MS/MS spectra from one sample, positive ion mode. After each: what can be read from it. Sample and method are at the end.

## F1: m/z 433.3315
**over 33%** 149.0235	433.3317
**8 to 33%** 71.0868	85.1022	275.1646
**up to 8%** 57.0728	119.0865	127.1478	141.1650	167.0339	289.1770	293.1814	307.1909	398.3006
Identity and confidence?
C27H45O4+; most likely C27H44O4 as [M+H]+. No structure assigned. Class: Benzene and substituted derivatives. A better scan would help confirm this. RT = 299 s.
Assigned peaks: 85.1022 C6H13+; 119.0865 C9H11+; 127.1478 C9H19+; 141.1650 C10H21+; 149.0235 C8H5O3+; 167.0339 C8H7O4+; 275.1646 C17H23O3+; 307.1909 C18H27O4+; 433.3317 C27H45O4+ precursor

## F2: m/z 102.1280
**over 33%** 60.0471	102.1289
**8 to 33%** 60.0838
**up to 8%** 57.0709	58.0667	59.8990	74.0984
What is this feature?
Tentative composition C6H16N+. RT = 298 s

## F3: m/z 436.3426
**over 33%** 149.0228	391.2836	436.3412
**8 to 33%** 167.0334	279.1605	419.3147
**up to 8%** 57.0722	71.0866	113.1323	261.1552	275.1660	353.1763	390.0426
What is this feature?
[M+NH4]+ of C26H42O4; probably Diisononyl phthalate, CC(C)CCCCCCOC(=O)c1ccccc1C(=O)OCCCCCCC(C)C or a near isomer. Class: Benzene and substituted derivatives. A better scan would help confirm this. RT = 296 s.
Assigned peaks: 71.0866 C5H11+; 149.0228 C8H5O3+; 167.0334 C8H7O4+; 279.1605 C16H23O4+; 391.2836 C24H39O4+ loss of C2H7N; 419.3147 C26H43O4+ loss of NH3; 436.3412 C26H46NO4+ precursor
Chance of each structure for C26H42O4 [M+NH4]+: Diisononyl phthalate, CC(C)CCCCCCOC(=O)c1ccccc1C(=O)OCCCCCCC(C)C, p=71%; Bis(3,5,5-trimethylhexyl) phthalate, CC(CCOC(=O)c1ccccc1C(=O)OCCC(C)CC(C)(C)C)CC(C)(C)C, p=6%; Dinonyl phthalate, CCCCCCCCCOC(=O)c1ccccc1C(=O)OCCCCCCCCC, p=3%; not listed, p=20%

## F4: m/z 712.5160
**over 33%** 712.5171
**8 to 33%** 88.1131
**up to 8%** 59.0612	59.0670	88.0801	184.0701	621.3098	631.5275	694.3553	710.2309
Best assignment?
By mass alone: 88.1131 C5H14N+, 59.0612 C2H7N2+. Formula: undetermined. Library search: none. RT = 298 s

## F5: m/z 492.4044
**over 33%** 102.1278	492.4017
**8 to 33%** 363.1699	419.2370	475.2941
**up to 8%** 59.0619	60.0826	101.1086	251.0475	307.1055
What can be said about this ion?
By mass alone: 102.1278 C6H16N+. Tentative formulas, best first: C30H54NO4+ 0.12. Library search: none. RT = 300 s

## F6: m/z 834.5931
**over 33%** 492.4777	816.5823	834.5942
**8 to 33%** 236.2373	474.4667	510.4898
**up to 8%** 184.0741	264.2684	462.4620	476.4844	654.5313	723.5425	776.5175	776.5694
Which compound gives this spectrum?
A weak lead: Hex2Cer 32:1;O2, C44H83NO13, [M+H]+. RT = 310 s.
Assigned peaks: 236.2373 C16H30N+; 264.2684 C18H34N+; 474.4667 C32H60NO+; 492.4777 C32H62NO2+; 510.4898 C32H64NO3+; 654.5313 C38H72NO7+; 723.5425 C42H75O9+; 776.5175 C40H74NO13+ loss of C4H10; 816.5823 C44H82NO12+ loss of H2O; 834.5942 C44H84NO13+ precursor

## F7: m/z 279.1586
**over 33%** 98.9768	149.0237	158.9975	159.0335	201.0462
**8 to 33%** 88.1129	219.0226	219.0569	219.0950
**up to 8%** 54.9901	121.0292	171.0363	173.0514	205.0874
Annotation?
Reads as calcium adduct ion (CaC10H27N2O4+). RT = 296 s

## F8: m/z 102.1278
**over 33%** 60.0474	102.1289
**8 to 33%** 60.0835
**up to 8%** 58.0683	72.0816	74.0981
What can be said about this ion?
Tentative composition C6H16N+. RT = 324 s

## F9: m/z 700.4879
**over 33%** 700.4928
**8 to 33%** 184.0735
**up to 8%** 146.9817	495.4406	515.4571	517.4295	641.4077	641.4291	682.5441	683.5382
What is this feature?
The ion is C36H72NNaO8P+. A better scan would help confirm this. RT = 312 s.
Assigned peaks: 146.9817 C2H5NaO4P+; 700.4928 C36H72NNaO8P+ precursor

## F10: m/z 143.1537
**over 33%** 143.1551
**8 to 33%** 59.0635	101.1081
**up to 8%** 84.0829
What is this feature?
C8H19N2+; most likely C8H18N2 as [M+H]+. No structure assigned. RT = 301 s

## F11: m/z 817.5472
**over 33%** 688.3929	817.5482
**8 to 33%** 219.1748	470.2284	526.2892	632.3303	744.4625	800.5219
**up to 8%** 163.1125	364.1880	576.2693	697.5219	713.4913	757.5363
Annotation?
Precursor loses NH3 to 800.5219. By mass alone: 163.1125 C11H15O+. Formula: undetermined. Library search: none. RT = 302 s

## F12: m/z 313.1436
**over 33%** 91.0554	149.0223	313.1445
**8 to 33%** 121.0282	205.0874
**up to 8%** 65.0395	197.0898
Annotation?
The ion is C19H21O4+. A better scan would help confirm this. RT = 296 s.
Assigned peaks: 65.0395 C5H5+; 91.0554 C7H7+; 121.0282 C7H5O2+; 205.0874 C12H13O3+; 313.1445 C19H21O4+ precursor

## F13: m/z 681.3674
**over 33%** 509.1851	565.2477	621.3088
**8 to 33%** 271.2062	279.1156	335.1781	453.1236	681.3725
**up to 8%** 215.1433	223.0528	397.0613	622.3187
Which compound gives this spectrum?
Tentative formulas, best first: C30H58NaO15+ 0.20. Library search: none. RT = 282 s

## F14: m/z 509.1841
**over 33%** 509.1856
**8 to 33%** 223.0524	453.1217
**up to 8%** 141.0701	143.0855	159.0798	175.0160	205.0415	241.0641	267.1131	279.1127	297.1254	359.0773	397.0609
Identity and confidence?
Reads as metal adduct ion. RT = 281 s

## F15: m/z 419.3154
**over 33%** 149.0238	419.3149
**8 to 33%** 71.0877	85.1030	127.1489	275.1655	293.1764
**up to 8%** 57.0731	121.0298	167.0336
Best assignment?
[M+H]+ of C26H42O4; probably Diisononyl phthalate, CC(C)CCCCCCOC(=O)c1ccccc1C(=O)OCCCCCCC(C)C or a near isomer. RT = 289 s.
Assigned peaks: 127.1489 C9H19+; 149.0238 C8H5O3+; 275.1655 C17H23O3+; 293.1764 C17H25O4+; 419.3149 C26H43O4+ precursor
Chance of each structure for C26H42O4 [M+H]+: Diisononyl phthalate, CC(C)CCCCCCOC(=O)c1ccccc1C(=O)OCCCCCCC(C)C, p=76%; Bis(3,5,5-trimethylhexyl) phthalate, CC(CCOC(=O)c1ccccc1C(=O)OCCC(C)CC(C)(C)C)CC(C)(C)C, p=8%; not listed, p=16%

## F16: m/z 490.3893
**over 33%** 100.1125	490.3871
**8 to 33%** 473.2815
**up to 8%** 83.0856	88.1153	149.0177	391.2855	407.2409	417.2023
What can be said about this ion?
C30H52NO4+; most likely C30H51NO4 as [M+H]+. No structure assigned. A better scan would help confirm this. RT = 299 s.
Assigned peaks: 83.0856 C6H11+; 100.1125 C6H14N+; 391.2855 C24H39O4+ loss of C6H13N; 490.3871 C30H52NO4+ precursor

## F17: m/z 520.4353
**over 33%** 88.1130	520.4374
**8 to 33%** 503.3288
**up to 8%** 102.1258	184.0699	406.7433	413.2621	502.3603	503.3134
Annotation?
By mass alone: 88.1130 C5H14N+. Tentative formulas, best first: C32H58NO4+ 0.29. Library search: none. RT = 300 s

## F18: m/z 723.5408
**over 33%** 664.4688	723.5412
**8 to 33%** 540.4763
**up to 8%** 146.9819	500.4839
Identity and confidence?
A weak lead: SM 34:2;O2, C39H77N2O6P, [M+Na]+. RT = 313 s.
Assigned peaks: 664.4688 C36H68NNaO6P+ loss of C3H9N; 723.5412 C39H77N2NaO6P+ precursor

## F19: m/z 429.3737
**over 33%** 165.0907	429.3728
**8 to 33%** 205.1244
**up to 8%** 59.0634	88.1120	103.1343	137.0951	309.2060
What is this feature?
The ion is C29H49O2+. A better scan would help confirm this. RT = 299 s.
Assigned peaks: 165.0907 C10H13O2+; 429.3728 C29H49O2+ precursor

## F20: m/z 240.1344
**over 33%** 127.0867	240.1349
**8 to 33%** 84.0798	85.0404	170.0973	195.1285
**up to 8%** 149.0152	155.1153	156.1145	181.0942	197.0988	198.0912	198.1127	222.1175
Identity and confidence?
By mass alone: 85.0404 C3H5N2O+. Tentative formulas, best first: C11H18N3O3+ 0.16. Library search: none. RT = 301 s

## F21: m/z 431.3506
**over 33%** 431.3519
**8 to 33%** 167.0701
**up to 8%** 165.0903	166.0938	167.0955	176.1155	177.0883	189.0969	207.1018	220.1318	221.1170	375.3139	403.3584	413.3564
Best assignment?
Tentative composition C28H47O3+. A better scan would help confirm this. RT = 324 s

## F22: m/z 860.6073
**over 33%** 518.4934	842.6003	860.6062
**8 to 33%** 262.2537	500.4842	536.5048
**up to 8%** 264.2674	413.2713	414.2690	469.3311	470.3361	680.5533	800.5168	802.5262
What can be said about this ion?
A weak lead: Hex2Cer 34:2;O2, C46H85NO13, [M+H]+. RT = 321 s.
Assigned peaks: 262.2537 C18H32N+; 413.2713 C26H37O4+; 414.2690 C18H40NO9+; 500.4842 C34H62NO+; 518.4934 C34H64NO2+; 536.5048 C34H66NO3+; 842.6003 C46H84NO12+ loss of H2O; 860.6062 C46H86NO13+ precursor

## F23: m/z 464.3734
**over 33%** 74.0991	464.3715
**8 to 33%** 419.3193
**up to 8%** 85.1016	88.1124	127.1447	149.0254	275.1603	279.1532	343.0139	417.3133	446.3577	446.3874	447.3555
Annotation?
Tentative composition C28H50NO4+. A better scan would help confirm this. RT = 294 s

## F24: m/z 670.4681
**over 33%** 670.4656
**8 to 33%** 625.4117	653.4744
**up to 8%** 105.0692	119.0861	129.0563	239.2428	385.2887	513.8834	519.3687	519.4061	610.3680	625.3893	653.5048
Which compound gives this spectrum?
Precursor loses C2H7N to 625.4117. By mass alone: 119.0861 C9H11+. Formula: undetermined. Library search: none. RT = 297 s

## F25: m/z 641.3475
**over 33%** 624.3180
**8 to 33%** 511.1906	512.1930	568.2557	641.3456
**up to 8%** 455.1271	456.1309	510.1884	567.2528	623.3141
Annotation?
Tentative formulas, best first: C39H46N4NaO3+ 0.13. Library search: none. RT = 279 s

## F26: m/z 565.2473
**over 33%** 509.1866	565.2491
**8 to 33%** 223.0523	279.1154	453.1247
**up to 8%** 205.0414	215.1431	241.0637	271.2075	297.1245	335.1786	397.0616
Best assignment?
Tentative composition C29H43O7P2+. RT = 281 s.
Assigned peaks: 223.0523 C11H12O3P+; 271.2075 C19H27O+; 279.1154 C15H20O3P+; 397.0616 C17H19O7P2+; 453.1247 C21H27O7P2+; 509.1866 C25H35O7P2+ loss of C4H8; 565.2491 C29H43O7P2+ precursor

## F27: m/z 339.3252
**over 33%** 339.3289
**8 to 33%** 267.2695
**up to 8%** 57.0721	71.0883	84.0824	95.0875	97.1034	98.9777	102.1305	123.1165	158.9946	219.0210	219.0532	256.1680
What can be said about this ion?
By mass alone: 123.1165 C9H15+. Formula: undetermined. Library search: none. RT = 291 s

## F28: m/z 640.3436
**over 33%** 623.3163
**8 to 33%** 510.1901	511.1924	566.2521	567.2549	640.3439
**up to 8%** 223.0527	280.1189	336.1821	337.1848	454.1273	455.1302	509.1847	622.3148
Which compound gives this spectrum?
Precursor loses NH3 to 623.3163. Tentative formulas, best first: C35H50N3O6S+ 0.10. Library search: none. RT = 281 s

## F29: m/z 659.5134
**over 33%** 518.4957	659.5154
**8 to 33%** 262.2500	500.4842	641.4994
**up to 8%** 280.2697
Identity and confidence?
A weak lead: PE-Cer 34:2;O2, C36H71N2O6P, [M+H]+. RT = 322 s.
Assigned peaks: 500.4842 C34H62NO+; 518.4957 C34H64NO2+; 659.5154 C36H72N2O6P+ precursor

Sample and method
Organism: Homo sapiens
Method: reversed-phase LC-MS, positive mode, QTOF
Treatment: peak exercise
Clinical group: scleroderma, high risk, normal pulmonary pressures
Material: plasma
Data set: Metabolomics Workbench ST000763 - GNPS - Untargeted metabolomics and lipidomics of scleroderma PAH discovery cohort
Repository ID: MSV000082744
